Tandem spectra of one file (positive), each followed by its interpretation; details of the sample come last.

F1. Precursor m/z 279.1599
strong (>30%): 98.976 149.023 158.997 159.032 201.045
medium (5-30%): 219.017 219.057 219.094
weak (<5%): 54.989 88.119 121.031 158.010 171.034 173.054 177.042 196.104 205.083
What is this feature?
Ion formula probably C16H23O4+. Possibly formed in the source. Much of the strong signal is not assigned to this ion. Elutes at 241 s.

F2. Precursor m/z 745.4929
strong (>30%): 219.174 [C15H23O+] 745.490 [C44H65N4O6+ (precursor)]
medium (5-30%): 728.461 [C44H62N3O6+ (NH3 lost)]
weak (<5%): 163.111 [C11H15O+] 672.404
What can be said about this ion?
Tentatively CC(C)(C)c1cc(Cn2c(=O)n(Cc3cc(C(C)(C)C)c(O)c(C(C)(C)C)c3)c(=O)n(Cc3cc(C(C)(C)C)c(O)c(C(C)(C)C)c3)c2=O)ccc1O (C44H61N3O6, [M+NH4]+). Confidence 0.67. Elutes at 246 s.
Candidates for C44H61N3O6 [M+NH4]+, with the chance of each: CC(C)(C)c1cc(Cn2c(=O)n(Cc3cc(C(C)(C)C)c(O)c(C(C)(C)C)c3)c(=O)n(Cc3cc(C(C)(C)C)c(O)c(C(C)(C)C)c3)c2=O)ccc1O 67%; other 33%

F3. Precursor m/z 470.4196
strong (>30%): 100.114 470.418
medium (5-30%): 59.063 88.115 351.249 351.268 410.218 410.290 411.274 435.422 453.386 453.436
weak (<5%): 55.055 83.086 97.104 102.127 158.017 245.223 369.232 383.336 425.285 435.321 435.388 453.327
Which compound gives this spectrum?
Ion formula C28H56NO4+; adduct and structure open. A better scan would help confirm this. Elutes at 251 s.

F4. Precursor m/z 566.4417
strong (>30%): 369.352 [C27H45+]
medium (5-30%): 88.113 479.375 [C29H51O5+ (C4H9NO lost)]
weak (<5%): 147.119 161.132 419.354 461.363 549.401 549.443
What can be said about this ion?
[M+NH4]+ of C33H56O6; a weak lead is cholesteryl galactoside, CC(C)CCCC(C)C1CCC2C3CC=C4CC(OC5OC(CO)C(O)C(O)C5O)CCC4(C)C3CCC12C or something close to it. Likely class: Steroids and steroid derivatives. Confidence 0.64. Elutes at 246 s.
Candidates for C33H56O6 [M+NH4]+, with the chance of each: cholesteryl galactoside, CC(C)CCCC(C)C1CCC2C3CC=C4CC(OC5OC(CO)C(O)C(O)C5O)CCC4(C)C3CCC12C 64%; other 36%

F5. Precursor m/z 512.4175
strong (>30%): 327.201 [C14H31O8+] 512.419 [C26H58NO8+ (precursor)]
medium (5-30%): 74.097 133.084 435.349 459.413 495.376
weak (<5%): 88.115 89.058 100.111 381.322 407.362 495.401
Annotation?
Ion C26H58NO8+, likely [M+NH4]+ of C26H54O8; structure open. A better scan would help confirm this. Confidence 0.71. Elutes at 239 s.
Candidates for C26H54O8 [M+NH4]+, with the chance of each: Dodecylheptaglycol, CCCCCCCCCCCCOCCOCCOCCOCCOCCOCCOCCO 28%; other 72%

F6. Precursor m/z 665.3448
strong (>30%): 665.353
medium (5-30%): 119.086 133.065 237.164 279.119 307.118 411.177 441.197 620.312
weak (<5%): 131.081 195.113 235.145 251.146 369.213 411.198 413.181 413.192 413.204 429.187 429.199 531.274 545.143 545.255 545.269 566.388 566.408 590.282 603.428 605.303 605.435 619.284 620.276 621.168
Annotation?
By mass alone: 131.081 C5H11N2O2+, 119.086 C9H11+. No formula scored well. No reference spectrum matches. Elutes at 252 s.

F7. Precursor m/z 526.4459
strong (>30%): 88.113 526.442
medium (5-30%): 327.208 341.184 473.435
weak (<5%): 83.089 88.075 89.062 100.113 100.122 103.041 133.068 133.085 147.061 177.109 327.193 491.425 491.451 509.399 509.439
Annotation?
By mass alone: 100.113 C6H14N+, 88.113 C5H14N+, 88.075 C4H10NO+. No formula scored well. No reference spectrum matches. Elutes at 239 s.

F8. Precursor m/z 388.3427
strong (>30%): 129.055 [C6H9O3+] 371.316 [C22H43O4+ (NH3 lost)]
medium (5-30%): 101.060 [C5H9O2+] 111.044 [C6H7O2+] 147.063 241.180 259.192 [C14H27O4+ (*OC(=O)CCCCC(=O)OCC(CC)CCCC)] 371.229 388.342 [C22H46NO4+ (precursor)]
weak (<5%): 57.072 71.089 83.051
What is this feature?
Likely Di(2-ethylhexyl) adipate, CCCCC(CC)COC(=O)CCCCC(=O)OCC(CC)CCCC (C22H42O4, [M+NH4]+). Confidence 0.85. Elutes at 249 s.
Candidates for C22H42O4 [M+NH4]+, with the chance of each: Di(2-ethylhexyl) adipate, CCCCC(CC)COC(=O)CCCCC(=O)OCC(CC)CCCC 85%; Dioctyl adipate, CCCCCCCCOC(=O)CCCCC(=O)OCCCCCCCC 7%; other 8%

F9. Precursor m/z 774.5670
strong (>30%): 756.552 [C42H79NO8P+ (H2O lost)] 774.561 [C42H81NO9P+ (precursor)]
medium (5-30%): 184.073 [C5H15NO4P+]
What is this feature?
Likely the lipid PC 34:2;O (C42H80NO9P, [M+H]+). Confidence 0.75. Elutes at 263 s.

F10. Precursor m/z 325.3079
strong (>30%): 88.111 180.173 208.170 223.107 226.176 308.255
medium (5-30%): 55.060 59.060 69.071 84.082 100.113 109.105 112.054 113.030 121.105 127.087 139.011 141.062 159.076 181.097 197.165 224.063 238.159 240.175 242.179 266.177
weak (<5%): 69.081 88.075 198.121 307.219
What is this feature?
By mass alone: 100.113 C6H14N+, 88.111 C5H14N+, 59.060 C2H7N2+. No formula scored well. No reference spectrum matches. Elutes at 251 s.

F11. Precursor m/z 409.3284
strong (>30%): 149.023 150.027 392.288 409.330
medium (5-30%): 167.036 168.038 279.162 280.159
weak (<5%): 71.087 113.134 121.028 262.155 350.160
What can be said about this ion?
Ion formula probably C23H46NaO4+. Another ion of the same compound would help confirm this. Elutes at 241 s.

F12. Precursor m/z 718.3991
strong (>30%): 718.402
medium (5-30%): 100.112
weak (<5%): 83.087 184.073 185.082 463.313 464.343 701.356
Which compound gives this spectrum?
By mass alone: 100.112 C6H14N+, 83.087 C6H11+. No formula scored well. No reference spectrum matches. Elutes at 252 s.

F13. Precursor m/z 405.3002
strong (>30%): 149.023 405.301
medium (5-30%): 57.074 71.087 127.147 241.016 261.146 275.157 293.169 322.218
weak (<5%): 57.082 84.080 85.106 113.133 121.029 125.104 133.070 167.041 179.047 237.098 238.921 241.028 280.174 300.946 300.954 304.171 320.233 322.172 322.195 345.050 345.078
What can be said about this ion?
Ion formula C25H41O4+; adduct and structure open. A better scan would help confirm this. Elutes at 256 s.

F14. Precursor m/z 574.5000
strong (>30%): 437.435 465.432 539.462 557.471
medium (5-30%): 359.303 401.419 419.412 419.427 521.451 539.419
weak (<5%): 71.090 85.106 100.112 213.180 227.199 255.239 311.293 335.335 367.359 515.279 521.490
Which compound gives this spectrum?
Losses from the precursor: NH3 to 557.471, H2O + NH3 to 539.462. No formula scored well. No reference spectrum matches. Elutes at 252 s.

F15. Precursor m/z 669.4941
strong (>30%): 669.491 [C35H71N2NaO6P+ (precursor)]
medium (5-30%): 486.428 610.420 [C32H62NNaO6P+ (C3H9N lost)]
weak (<5%): 59.064 146.982
Annotation?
A weak lead: SM 30:1;O2, C35H71N2O6P, [M+Na]+. Confidence 0.54. Elutes at 260 s.

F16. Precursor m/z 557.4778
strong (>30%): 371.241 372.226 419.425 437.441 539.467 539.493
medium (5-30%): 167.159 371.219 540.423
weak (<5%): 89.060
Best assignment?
Ion formula probably C33H65O6+. Another ion of the same compound would help confirm this. Elutes at 249 s.

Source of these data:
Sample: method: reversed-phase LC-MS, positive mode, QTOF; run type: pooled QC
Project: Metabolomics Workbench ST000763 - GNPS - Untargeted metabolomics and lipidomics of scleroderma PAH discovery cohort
